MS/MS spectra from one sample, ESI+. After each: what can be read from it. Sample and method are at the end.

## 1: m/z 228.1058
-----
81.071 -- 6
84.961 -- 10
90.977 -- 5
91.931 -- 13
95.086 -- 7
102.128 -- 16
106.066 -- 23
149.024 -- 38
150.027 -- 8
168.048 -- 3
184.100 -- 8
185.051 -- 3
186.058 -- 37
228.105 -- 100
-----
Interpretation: Ion formula probably C11H18NO2S+. This spectrum alone may not be enough to confirm it. Retention 17.6 min.

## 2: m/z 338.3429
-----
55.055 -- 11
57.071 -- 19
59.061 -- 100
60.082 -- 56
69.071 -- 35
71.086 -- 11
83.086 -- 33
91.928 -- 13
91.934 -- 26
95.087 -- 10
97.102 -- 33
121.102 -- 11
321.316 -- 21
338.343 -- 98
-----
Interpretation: Ion C22H44NO+, likely [M+H]+ of C22H43NO; structure open. Estimated probability 0.81. Retention 17.6 min.
Fragment ions: 338.343 precursor; 321.316 C22H41O+ (NH3 lost); 121.102 C9H13+; 97.102 C7H13+; 95.087 C7H11+; 83.086 C6H11+; 71.086 C5H11+; 69.071 C5H9+; 60.082 C3H10N+; 57.071 C4H9+; 55.055 C4H7+

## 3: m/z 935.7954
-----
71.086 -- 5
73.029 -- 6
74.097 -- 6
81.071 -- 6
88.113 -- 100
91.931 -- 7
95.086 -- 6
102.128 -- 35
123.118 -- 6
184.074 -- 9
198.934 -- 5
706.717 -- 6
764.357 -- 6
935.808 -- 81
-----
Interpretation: Small ions: 123.118 C9H15+, 102.128 C6H16N+, 95.086 C7H11+, 88.113 C5H14N+, 81.071 C6H9+, 74.097 C4H12N+, 73.029 C3H5O2+, 71.086 C5H11+. No formula scored well. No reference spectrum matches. Retention 17.2 min.

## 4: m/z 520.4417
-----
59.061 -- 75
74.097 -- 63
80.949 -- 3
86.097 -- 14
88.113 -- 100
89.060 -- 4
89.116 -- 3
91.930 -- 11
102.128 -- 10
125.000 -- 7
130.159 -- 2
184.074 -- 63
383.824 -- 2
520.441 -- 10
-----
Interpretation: Small ions: 102.128 C6H16N+, 88.113 C5H14N+, 86.097 C5H12N+, 74.097 C4H12N+, 59.061 C2H7N2+. No formula scored well. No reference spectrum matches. Retention 17.6 min.

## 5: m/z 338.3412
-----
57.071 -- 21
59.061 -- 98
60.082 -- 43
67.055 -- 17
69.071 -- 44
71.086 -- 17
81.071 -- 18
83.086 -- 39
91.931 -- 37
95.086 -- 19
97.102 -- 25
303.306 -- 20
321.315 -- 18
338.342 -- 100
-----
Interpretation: Ion C22H44NO+, likely [M+H]+ of C22H43NO; structure open. Estimated probability 0.81. Retention 17.2 min.
Fragment ions: 338.342 precursor; 321.315 C22H41O+ (NH3 lost); 303.306 C22H39+ (H2O + NH3 lost); 97.102 C7H13+; 95.086 C7H11+; 83.086 C6H11+; 81.071 C6H9+; 71.086 C5H11+; 69.071 C5H9+; 67.055 C5H7+; 60.082 C3H10N+; 57.071 C4H9+

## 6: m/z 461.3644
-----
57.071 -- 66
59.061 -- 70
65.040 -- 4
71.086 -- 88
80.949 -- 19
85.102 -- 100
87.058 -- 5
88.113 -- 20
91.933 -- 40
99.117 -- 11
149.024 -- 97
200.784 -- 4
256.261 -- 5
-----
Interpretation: [M+H]+ of C29H48O4; a weak lead is CC(C)CCCCCCCCOC(=O)c1ccccc1C(=O)OCCCCCCCC(C)C or something close to it. Class: Benzene and substituted derivatives. Estimated probability 0.51. Retention 17.6 min.
Ranked candidates for C29H48O4 [M+H]+: CC(C)CCCCCCCCOC(=O)c1ccccc1C(=O)OCCCCCCCC(C)C: 8%; 1-O-decyl 2-O-undecyl benzene-1,2-dicarboxylate, CCCCCCCCCCCOC(=O)c1ccccc1C(=O)OCCCCCCCCCC: 8%; CC(C)CCCCCCCCCCOC(=O)c1ccccc1C(=O)OCCCCCC(C)C: 5%; 1-O-decyl 2-O-(9-methyldecyl) benzene-1,2-dicarboxylate, CCCCCCCCCCOC(=O)c1ccccc1C(=O)OCCCCCCCCC(C)C: 4%; 2-O-(8-methylnonyl) 1-O-undecyl benzene-1,2-dicarboxylate, CCCCCCCCCCCOC(=O)c1ccccc1C(=O)OCCCCCCCC(C)C: 3%; none of these: 72%
Fragment ions: 149.024 C8H5O3+; 99.117 C7H15+; 85.102 C6H13+; 71.086 C5H11+; 65.040 C5H5+; 57.071 C4H9+

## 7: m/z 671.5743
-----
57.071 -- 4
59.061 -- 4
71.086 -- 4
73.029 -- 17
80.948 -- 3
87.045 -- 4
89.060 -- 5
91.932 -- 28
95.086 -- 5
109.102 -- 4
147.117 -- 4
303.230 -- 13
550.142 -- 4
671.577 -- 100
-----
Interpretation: Composition C45H76NaO2+; not identified further. Class: Steroids and steroid derivatives. Estimated probability 0.97. Retention 17.3 min.
Fragment ions: 671.577 precursor; 303.230 C18H32NaO2+; 109.102 C8H13+; 95.086 C7H11+; 87.045 C4H7O2+; 73.029 C3H5O2+; 71.086 C5H11+; 57.071 C4H9+

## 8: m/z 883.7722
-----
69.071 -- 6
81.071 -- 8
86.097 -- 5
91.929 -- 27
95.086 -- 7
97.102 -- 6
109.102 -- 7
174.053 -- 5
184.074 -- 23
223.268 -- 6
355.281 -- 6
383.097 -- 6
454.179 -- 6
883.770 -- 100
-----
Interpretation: Small ions: 109.102 C8H13+, 97.102 C7H13+, 95.086 C7H11+, 86.097 C5H12N+, 81.071 C6H9+, 69.071 C5H9+. No formula scored well. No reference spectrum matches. Retention 17.3 min.

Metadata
Sample origin: Homo sapiens
Acquired on: Q-Exactive
Preparation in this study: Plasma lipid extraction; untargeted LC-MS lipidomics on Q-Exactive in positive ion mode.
Method: positive mode LC-MS, Q-Exactive
Clinical group: normal control
Material: plasma
Title: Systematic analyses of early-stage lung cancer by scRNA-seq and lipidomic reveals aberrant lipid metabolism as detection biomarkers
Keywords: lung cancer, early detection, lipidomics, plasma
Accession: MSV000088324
